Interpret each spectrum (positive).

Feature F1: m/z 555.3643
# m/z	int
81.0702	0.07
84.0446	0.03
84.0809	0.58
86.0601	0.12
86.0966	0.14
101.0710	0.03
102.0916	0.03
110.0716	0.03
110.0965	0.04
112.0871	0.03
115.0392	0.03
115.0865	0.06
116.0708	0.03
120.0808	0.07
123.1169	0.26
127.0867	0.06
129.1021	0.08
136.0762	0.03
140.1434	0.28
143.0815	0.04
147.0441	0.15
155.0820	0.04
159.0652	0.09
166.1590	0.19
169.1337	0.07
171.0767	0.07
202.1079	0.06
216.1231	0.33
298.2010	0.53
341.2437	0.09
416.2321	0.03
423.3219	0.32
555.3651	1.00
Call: Tentative composition C29H51N2O8+. (p = 0.55). Retention 2.1 min.
Peak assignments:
m/z 81.0702 C6H9+
m/z 84.0446 C4H6NO+
m/z 84.0809 C5H10N+
m/z 86.0601 C4H8NO+
m/z 86.0966 C5H12N+
m/z 101.0710 C4H9N2O+
m/z 102.0916 C5H12NO+
m/z 110.0965 C7H12N+
m/z 115.0392 C5H7O3+
m/z 115.0865 C5H11N2O+
m/z 116.0708 C5H10NO2+
m/z 120.0808 C8H10N+
m/z 123.1169 C9H15+
m/z 127.0867 C6H11N2O+
m/z 129.1021 C6H13N2O+
m/z 136.0762 C8H10NO+
m/z 140.1434 C9H18N+
m/z 143.0815 C6H11N2O2+
m/z 147.0441 C9H7O2+
m/z 155.0820 C7H11N2O2+
m/z 159.0652 C7H11O4+
m/z 166.1590 C11H20N+
m/z 169.1337 C9H17N2O+
m/z 171.0767 C7H11N2O3+
m/z 202.1079 C9H16NO4+
m/z 216.1231 C10H18NO4+
m/z 298.2010 C16H28NO4+
m/z 341.2437 C18H33N2O4+
m/z 423.3219 C24H43N2O4+
m/z 555.3651 C29H51N2O8+ (precursor)

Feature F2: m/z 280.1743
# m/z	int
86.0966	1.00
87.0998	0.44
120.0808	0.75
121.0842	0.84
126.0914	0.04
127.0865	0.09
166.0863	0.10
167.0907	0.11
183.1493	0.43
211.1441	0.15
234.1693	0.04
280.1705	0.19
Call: Fragments with one fitting formula: 120.0808 C8H10N+, 86.0966 C5H12N+. Retention 2.1 min.

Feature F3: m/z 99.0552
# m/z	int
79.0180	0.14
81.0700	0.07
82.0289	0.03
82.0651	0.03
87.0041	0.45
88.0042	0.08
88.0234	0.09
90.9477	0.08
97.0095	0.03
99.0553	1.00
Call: Ion formula C4H7N2O+; adduct and structure open. A better scan would help confirm this. Retention 2.1 min.

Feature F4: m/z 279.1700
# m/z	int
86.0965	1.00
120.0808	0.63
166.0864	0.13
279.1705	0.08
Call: [M+H]+ of C15H22N2O3; a weak lead is H-Leu-Phe-OH, CC(C)CC(N)C(=O)NC(Cc1ccccc1)C(=O)O or something close to it. (p = 0.53). Retention 2.1 min.
Peak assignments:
m/z 86.0965 C5H12N+
m/z 120.0808 C8H10N+
m/z 166.0864 C9H12NO2+
m/z 279.1705 C15H23N2O3+ (precursor)
Ranked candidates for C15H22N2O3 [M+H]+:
H-Leu-Phe-OH, CC(C)CC(N)C(=O)NC(Cc1ccccc1)C(=O)O, p=53%
H-Ile-Phe, CCC(C)C(N)C(=O)NC(Cc1ccccc1)C(=O)O, p=6%
none of these, p=41%

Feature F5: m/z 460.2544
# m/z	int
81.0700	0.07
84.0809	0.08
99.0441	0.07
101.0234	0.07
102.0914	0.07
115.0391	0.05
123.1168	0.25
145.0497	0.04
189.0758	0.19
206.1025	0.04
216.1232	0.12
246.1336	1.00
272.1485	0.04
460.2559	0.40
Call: Ion C22H38NO9+, likely [M+H]+ of C22H37NO9; structure open. (p = 0.87). Retention 2.1 min.
Peak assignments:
m/z 81.0700 C6H9+
m/z 84.0809 C5H10N+
m/z 99.0441 C5H7O2+
m/z 101.0234 C4H5O3+
m/z 102.0914 C5H12NO+
m/z 115.0391 C5H7O3+
m/z 123.1168 C9H15+
m/z 145.0497 C6H9O4+
m/z 189.0758 C8H13O5+
m/z 216.1232 C10H18NO4+
m/z 246.1336 C11H20NO5+
m/z 272.1485 C13H22NO5+
m/z 460.2559 C22H38NO9+ (precursor)
Ranked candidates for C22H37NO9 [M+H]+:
COC(=O)CCC(=O)OC1CC(C)(C)N(CCOC(=O)CCC(=O)OCCO)C(C)(C)C1 (in silico), p=20%
none of these, p=80%

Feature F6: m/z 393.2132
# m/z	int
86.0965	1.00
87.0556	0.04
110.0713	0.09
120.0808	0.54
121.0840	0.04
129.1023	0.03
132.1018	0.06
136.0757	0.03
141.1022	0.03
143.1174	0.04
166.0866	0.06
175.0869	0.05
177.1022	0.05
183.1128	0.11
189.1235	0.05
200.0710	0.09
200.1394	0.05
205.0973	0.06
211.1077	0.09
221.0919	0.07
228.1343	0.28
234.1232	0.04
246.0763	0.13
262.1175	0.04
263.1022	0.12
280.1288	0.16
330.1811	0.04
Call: [M+H]+ of C19H28N4O5; a weak lead is Leu-Asn-Phe, CC(C)CC(N)C(=O)NC(CC(N)=O)C(=O)NC(Cc1ccccc1)C(=O)O or something close to it. (p = 0.52). Retention 2.1 min.
Peak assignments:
m/z 86.0965 C5H12N+
m/z 110.0713 C5H8N3+
m/z 120.0808 C8H10N+
m/z 132.1018 C6H14NO2+
m/z 143.1174 C7H15N2O+
m/z 166.0866 C9H12NO2+
m/z 175.0869 C10H11N2O+
m/z 177.1022 C10H13N2O+
m/z 183.1128 C9H15N2O2+
m/z 189.1235 C8H17N2O3+
m/z 200.0710 C12H10NO2+
m/z 200.1394 C9H18N3O2+
m/z 205.0973 C11H13N2O2+
m/z 211.1077 C10H15N2O3+
m/z 221.0919 C11H13N2O3+
m/z 228.1343 C10H18N3O3+
m/z 234.1232 C12H16N3O2+
m/z 246.0763 C13H12NO4+
m/z 262.1175 C13H16N3O3+
m/z 263.1022 C13H15N2O4+
m/z 280.1288 C13H18N3O4+
m/z 330.1811 C18H24N3O3+ loss of CH5NO2
Ranked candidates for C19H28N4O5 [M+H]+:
Leu-Asn-Phe, CC(C)CC(N)C(=O)NC(CC(N)=O)C(=O)NC(Cc1ccccc1)C(=O)O, p=30%
Ile-Asn-Phe, CCC(C)C(N)C(=O)NC(CC(N)=O)C(=O)NC(Cc1ccccc1)C(=O)O, p=10%
none of these, p=60%

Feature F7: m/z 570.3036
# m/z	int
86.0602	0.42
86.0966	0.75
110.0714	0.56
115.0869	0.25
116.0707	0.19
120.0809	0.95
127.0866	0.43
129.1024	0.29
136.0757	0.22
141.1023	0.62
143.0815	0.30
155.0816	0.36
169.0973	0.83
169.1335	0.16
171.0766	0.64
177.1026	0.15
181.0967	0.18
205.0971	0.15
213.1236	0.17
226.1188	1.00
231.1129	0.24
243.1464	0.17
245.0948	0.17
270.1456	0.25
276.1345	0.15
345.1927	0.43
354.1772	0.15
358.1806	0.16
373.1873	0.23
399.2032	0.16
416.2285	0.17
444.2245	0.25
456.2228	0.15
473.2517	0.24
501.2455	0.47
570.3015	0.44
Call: Fragments with one fitting formula: 143.0815 C6H11N2O2+, 120.0809 C8H10N+, 116.0707 C5H10NO2+, 115.0869 C5H11N2O+, 86.0966 C5H12N+, 86.0602 C4H8NO+. Retention 2.2 min.

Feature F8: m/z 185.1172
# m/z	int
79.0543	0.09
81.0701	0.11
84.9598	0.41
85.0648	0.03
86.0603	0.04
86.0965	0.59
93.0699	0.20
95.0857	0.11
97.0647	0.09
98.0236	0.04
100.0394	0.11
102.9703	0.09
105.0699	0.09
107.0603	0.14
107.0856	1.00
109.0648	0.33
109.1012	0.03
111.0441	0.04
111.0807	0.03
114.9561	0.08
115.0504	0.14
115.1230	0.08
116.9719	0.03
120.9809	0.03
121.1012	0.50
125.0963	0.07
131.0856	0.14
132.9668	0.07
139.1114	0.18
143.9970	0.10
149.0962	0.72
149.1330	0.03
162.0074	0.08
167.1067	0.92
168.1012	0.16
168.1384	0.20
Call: Mass differences fit H2O to 167.1067, 2 H2O to 149.0962, CH2O2 to 139.1114, CH2O2 + H2O to 121.1012. Fragments with one fitting formula: 125.0963 C8H13O+, 121.1012 C9H13+, 115.1230 C6H15N2+, 115.0504 C4H7N2O2+, 107.0856 C8H11+, 95.0857 C7H11+, 93.0699 C7H9+, 81.0701 C6H9+, 79.0543 C6H7+. Retention 2.2 min.

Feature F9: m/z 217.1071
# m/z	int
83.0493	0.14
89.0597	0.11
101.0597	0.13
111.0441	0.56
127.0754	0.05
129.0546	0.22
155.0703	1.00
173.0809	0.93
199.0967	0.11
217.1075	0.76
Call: [M+H]+ of C10H16O5; best candidate, uncertain: Lactone G (AA-DEG), O=C1CCCCC(=O)OCCOCCO1. (p = 0.63). Retention 2.2 min.
Peak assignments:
m/z 83.0493 C5H7O+
m/z 89.0597 C4H9O2+
m/z 101.0597 C5H9O2+
m/z 111.0441 C6H7O2+
m/z 127.0754 C7H11O2+ loss of C3H6O3
m/z 129.0546 C6H9O3+ loss of C4H8O2
m/z 155.0703 C8H11O3+ loss of C2H6O2
m/z 173.0809 C8H13O4+ loss of C2H4O
m/z 199.0967 C10H15O4+ loss of H2O
m/z 217.1075 C10H17O5+ (precursor)
Ranked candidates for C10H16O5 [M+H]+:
Lactone G (AA-DEG), O=C1CCCCC(=O)OCCOCCO1, p=63%
none of these, p=37%

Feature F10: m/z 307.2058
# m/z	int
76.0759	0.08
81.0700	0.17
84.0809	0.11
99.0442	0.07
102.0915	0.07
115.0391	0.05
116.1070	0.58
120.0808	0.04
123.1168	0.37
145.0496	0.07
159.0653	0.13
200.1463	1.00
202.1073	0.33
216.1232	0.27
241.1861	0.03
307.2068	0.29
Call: Fragments with one fitting formula: 123.1168 C9H15+, 102.0915 C5H12NO+, 99.0442 C5H7O2+, 84.0809 C5H10N+, 81.0700 C6H9+, 76.0759 C3H10NO+. Retention 2.2 min.

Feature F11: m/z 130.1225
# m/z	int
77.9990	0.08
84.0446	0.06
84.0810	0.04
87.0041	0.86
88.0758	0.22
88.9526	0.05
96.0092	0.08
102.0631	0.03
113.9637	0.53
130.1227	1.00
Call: Ion C7H16NO+, likely [M+H]+ of C7H15NO; structure open. Retention 2.2 min.

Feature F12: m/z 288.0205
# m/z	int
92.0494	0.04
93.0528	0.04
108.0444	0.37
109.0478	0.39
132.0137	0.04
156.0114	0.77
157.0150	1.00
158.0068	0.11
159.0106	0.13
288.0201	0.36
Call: [M+H]+ of C10H10ClN3O3S, probably Cc1onc(NS(=O)(=O)c2ccc(N)cc2)c1Cl. (p = 0.73). Retention 2.3 min.
Peak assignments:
m/z 92.0494 C6H6N+ (*c1ccc(N)cc1)
m/z 108.0444 C6H6NO+
m/z 156.0114 C6H6NO2S+ (*S(=O)(=O)c1ccc(N)cc1)
m/z 159.0106 C6H7O3S+
m/z 288.0201 C10H11ClN3O3S+ (precursor)
Ranked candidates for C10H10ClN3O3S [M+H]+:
Cc1onc(NS(=O)(=O)c2ccc(N)cc2)c1Cl, p=73%
none of these, p=27%

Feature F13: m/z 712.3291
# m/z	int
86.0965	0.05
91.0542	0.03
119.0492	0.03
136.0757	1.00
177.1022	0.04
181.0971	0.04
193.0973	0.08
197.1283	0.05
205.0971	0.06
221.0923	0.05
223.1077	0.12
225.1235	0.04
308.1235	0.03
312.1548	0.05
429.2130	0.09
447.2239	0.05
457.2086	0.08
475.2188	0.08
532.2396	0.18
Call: Ion C34H46N7O10+, likely [M+H]+ of C34H45N7O10; structure open. (p = 0.88). Retention 2.3 min.
Peak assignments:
m/z 86.0965 C5H12N+
m/z 136.0757 C8H10NO+
m/z 193.0973 C10H13N2O2+
m/z 197.1283 C10H17N2O2+
m/z 205.0971 C11H13N2O2+
m/z 221.0923 C11H13N2O3+
m/z 223.1077 C11H15N2O3+
m/z 225.1235 C11H17N2O3+
m/z 312.1548 C14H22N3O5+
m/z 475.2188 C23H31N4O7+
m/z 532.2396 C25H34N5O8+
Ranked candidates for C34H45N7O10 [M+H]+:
CC(C)CC(NC(=O)C1CCC(=O)N1)C(=O)NC(CO)C(=O)NC(Cc1ccc(O)cc1)C(=O)NCC(=O)NC(Cc1ccc(O)cc1)C(N)=O (in silico), p=11%
CCC(C)C(NC(=O)C1CCC(=O)N1)C(=O)NC(CO)C(=O)NC(Cc1ccc(O)cc1)C(=O)NCC(=O)NC(Cc1ccc(O)cc1)C(N)=O (in silico), p=3%
none of these, p=86%

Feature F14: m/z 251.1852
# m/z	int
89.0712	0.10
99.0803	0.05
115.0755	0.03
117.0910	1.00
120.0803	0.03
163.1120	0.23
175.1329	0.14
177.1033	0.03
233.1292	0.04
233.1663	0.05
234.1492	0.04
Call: Tentative composition C12H27O5+. A better scan would help confirm this. (p = 0.69). Retention 2.3 min.
Peak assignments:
m/z 99.0803 C6H11O+
m/z 117.0910 C6H13O2+
m/z 163.1120 C11H15O+ loss of CH12O4
m/z 175.1329 C9H19O3+ loss of C3H8O2
Ranked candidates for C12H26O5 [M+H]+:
Tetrapropylene glycol, CC(O)COC(C)COC(C)COC(C)CO, p=8%
CC(O)COC(C)COCC(C)OCC(C)O, p=3%
3,6,9,12,15-Pentaoxaheptadecane, CCOCCOCCOCCOCCOCC, p=3%
none of these, p=86%

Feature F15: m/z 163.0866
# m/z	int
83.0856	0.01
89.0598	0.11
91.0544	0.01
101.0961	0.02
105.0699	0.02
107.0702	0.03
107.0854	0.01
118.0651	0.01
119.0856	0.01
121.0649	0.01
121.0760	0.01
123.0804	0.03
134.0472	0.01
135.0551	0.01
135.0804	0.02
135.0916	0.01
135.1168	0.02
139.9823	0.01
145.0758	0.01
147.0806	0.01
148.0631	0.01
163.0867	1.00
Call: Tentative composition C9H11N2O+. Retention 2.4 min.

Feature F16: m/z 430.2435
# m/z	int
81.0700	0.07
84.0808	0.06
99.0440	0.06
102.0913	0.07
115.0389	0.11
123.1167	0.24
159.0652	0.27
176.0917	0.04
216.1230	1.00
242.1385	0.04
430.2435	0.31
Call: [M+H]+ of C21H35NO8, probably COC(=O)CCC(=O)OCCN1C(C)(C)CC(OC(=O)CCC(=O)OC)CC1(C)C. (p = 0.78). Retention 2.4 min.
Peak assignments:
m/z 81.0700 C6H9+
m/z 84.0808 C5H10N+ tetrahydropyridinium (piperidine type)
m/z 99.0440 C5H7O2+
m/z 102.0913 C5H12NO+
m/z 115.0389 C5H7O3+ (*C(=O)CCC(=O)OC)
m/z 123.1167 C9H15+
m/z 159.0652 C7H11O4+ (*CCOC(=O)CCC(=O)OC)
m/z 216.1230 C10H18NO4+
m/z 242.1385 C12H20NO4+
m/z 430.2435 C21H36NO8+ (precursor)
Ranked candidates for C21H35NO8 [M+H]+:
COC(=O)CCC(=O)OCCN1C(C)(C)CC(OC(=O)CCC(=O)OC)CC1(C)C, p=78%
none of these, p=22%

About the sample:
Organism or sample type: Homo sapiens
Instrument: Q Exactive
Run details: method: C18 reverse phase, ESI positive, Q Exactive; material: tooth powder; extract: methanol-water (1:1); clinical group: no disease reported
Title: phase2 1000 teeth
